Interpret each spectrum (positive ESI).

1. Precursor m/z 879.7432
879.741:100 C55H100NaO6+ (precursor)
623.502:1 C39H68NaO4+
597.480:1
ID: Likely formula C55H100O6 ([M+Na]+, ion C55H100NaO6+). Likely class: Glycerolipids. A better scan would help confirm this. Confidence 0.83. Retention 10.5 min.

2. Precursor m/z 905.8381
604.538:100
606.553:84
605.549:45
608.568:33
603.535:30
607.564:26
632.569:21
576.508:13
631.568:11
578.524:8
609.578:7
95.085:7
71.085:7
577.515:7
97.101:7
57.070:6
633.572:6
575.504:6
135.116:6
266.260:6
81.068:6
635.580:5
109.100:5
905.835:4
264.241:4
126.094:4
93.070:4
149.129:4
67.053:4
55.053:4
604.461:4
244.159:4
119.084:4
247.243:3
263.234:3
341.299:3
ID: Composition C57H110NO6+; not identified further. What was isolated is the M+1 isotope of that ion. Retention 11.4 min.

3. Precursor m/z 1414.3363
369.351:100 C27H45+
370.355:30
1076.013:19 C76H131O2+
1077.014:18
1078.018:8
1414.334:2 C98H173O4+ (precursor)
135.116:1
707.664:1
371.359:1
367.338:1
147.113:1
ID: A weak lead: CE 22:1, C49H86O2, [2M+H]+. Another ion of the same compound would help confirm this. Confidence 0.87. Retention 11.8 min.

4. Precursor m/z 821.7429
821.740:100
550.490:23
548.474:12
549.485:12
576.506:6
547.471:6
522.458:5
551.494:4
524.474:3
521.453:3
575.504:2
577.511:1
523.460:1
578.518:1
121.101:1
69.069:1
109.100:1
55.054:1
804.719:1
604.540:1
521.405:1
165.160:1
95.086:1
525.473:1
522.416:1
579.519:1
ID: Composition C51H98NO6+; not identified further. What was isolated is the M+1 isotope of that ion. Retention 10.0 min.

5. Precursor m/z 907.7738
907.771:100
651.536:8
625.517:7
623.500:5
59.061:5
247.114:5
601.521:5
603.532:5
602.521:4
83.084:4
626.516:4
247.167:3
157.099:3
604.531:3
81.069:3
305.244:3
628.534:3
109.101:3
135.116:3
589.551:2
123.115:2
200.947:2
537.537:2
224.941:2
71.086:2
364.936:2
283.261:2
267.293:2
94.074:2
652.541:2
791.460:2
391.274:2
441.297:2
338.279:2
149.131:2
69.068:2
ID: Ion formula probably C57H104NaO6+. Retention 11.0 min.

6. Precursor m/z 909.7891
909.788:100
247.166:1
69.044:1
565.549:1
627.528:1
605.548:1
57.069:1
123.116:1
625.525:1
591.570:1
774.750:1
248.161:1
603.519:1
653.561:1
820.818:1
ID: Composition C57H106NaO6+; not identified further. Another ion of the same compound would help confirm this. Retention 11.3 min.

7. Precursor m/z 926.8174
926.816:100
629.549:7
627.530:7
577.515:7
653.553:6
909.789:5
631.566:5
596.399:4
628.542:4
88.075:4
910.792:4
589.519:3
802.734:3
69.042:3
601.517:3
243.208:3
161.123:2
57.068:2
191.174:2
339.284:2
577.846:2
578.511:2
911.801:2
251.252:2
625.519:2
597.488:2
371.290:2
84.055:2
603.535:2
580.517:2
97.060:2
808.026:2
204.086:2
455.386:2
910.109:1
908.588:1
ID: Composition C59H108NO6+; not identified further. Retention 10.7 min.

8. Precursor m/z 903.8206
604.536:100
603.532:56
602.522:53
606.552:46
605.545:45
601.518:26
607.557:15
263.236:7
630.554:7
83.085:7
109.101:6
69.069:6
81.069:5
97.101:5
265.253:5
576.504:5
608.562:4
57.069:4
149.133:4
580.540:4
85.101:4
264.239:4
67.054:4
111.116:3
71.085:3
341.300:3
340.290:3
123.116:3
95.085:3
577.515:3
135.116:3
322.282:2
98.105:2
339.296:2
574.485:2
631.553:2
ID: Composition C57H108NO6+; not identified further. What was isolated is the M+1 isotope of that ion. Retention 11.0 min.

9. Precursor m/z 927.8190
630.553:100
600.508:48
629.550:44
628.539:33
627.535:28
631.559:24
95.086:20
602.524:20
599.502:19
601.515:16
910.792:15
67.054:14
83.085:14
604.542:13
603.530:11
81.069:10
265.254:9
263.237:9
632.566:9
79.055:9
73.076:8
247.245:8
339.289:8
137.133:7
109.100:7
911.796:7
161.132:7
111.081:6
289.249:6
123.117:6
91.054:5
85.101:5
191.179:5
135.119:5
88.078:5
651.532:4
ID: Losses from the precursor: NH3 to 910.792. Small ions: 161.132 C12H17+, 137.133 C10H17+, 123.117 C9H15+, 111.081 C7H11O+, 95.086 C7H11+, 91.054 C7H7+, 85.101 C6H13+, 81.069 C6H9+, 73.076 C3H9N2+, 67.054 C5H7+. Retention 10.6 min.

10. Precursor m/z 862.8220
565.555:100 C37H73O3+
57.070:67 C4H9+
533.494:54 C35H65O3+
589.557:52
85.101:45 C6H13+
71.086:43 C5H11+
561.519:42
590.566:27
603.531:25
566.560:24
563.539:14 C37H71O3+
631.563:13
534.497:13
562.526:12
57.033:11 C3H5O+
75.043:11 C3H7O2+
482.907:11
315.275:10
567.562:10
829.795:10
113.133:10
332.914:10
575.508:10
594.583:9 C38H76NO3+
263.235:9
95.086:9
593.582:9
141.163:8 C10H21+
239.232:8
225.257:8 C16H33+
632.564:8
795.509:8
537.524:7 C35H69O3+
174.928:7
177.112:7
281.283:6 C19H37O+
ID: Ion formula probably C55H108NO5+. Retention 11.5 min.

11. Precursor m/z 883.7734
883.771:100 C55H104NaO6+ (precursor)
629.548:10
601.516:7
57.069:4 C4H9+
599.498:4 C37H68NaO4+
71.085:4 C5H11+
605.548:3
627.533:3 C39H72NaO4+
565.550:3
69.069:2 C5H9+
600.498:2
374.403:2
577.517:2
95.085:2 C7H11+
83.085:2 C6H11+
125.129:1
109.101:1 C8H13+
240.276:1
319.271:1
579.531:1
602.516:1
99.080:1 C6H11O+
365.248:1
121.025:1 C5H6NaO2+
247.243:1
265.248:1
585.525:1 C39H69O3+
203.174:1
341.303:1 C21H41O3+
99.117:1 C7H15+
287.236:1 C20H31O+
263.234:1 C16H32NaO+
589.544:1
619.603:1 C41H79O3+
393.780:1
606.555:1
ID: Ion formula probably C55H104NaO6+. Confidence 0.61. Retention 11.3 min.

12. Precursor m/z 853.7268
853.724:100 C53H98NaO6+ (precursor)
597.482:1 C37H66NaO4+
575.505:1
ID: Likely formula C53H98O6 ([M+Na]+, ion C53H98NaO6+). Likely class: Glycerolipids. A better scan would help confirm this. Confidence 0.74. Retention 10.5 min.

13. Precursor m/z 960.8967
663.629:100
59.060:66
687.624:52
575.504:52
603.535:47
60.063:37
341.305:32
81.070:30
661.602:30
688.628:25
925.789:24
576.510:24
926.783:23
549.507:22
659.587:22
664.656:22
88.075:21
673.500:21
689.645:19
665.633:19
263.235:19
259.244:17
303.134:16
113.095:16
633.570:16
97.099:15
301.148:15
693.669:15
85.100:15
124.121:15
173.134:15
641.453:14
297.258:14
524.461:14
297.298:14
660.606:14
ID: Composition C61H118NO6+; not identified further. Retention 12.0 min.

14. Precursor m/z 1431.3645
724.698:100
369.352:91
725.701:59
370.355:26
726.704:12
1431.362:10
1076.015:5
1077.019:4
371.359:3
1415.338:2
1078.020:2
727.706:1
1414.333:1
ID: Composition C98H176NO4+; not identified further. Another ion of the same compound would help confirm this. Some main peaks are unassigned, so the spectrum may be mixed. Retention 11.8 min.

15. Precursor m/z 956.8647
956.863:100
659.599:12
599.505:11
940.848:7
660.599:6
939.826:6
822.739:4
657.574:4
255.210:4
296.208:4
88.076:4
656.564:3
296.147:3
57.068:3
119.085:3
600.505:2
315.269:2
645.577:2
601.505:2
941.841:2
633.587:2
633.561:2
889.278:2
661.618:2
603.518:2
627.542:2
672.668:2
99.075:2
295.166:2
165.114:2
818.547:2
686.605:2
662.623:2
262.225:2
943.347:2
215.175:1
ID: Composition C61H114NO6+; not identified further. Retention 11.4 min.

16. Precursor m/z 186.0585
186.058:100 C8H12NO2S+ (precursor)
106.065:11 C7H8N+ loss of CH4O2S
93.057:5 C6H7N+•
168.046:3
107.069:2
169.049:2
148.090:1
146.081:1
152.035:1
152.104:1
59.059:1
ID: Likely formula C8H11NO2S ([M+H]+, ion C8H12NO2S+). Likely class: Pyridines and derivatives. A better scan would help confirm this. Confidence 0.93. Retention 10.7 min.

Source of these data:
Method: lipidomics CSH positive MS/MS
Run type: pooled QC
Project: Metabolomics Workbench ST000354 - GNPS - Metabolite comparison of mouse gastric tissue and glands
Keywords: Metabolomics Workbench, ST000354
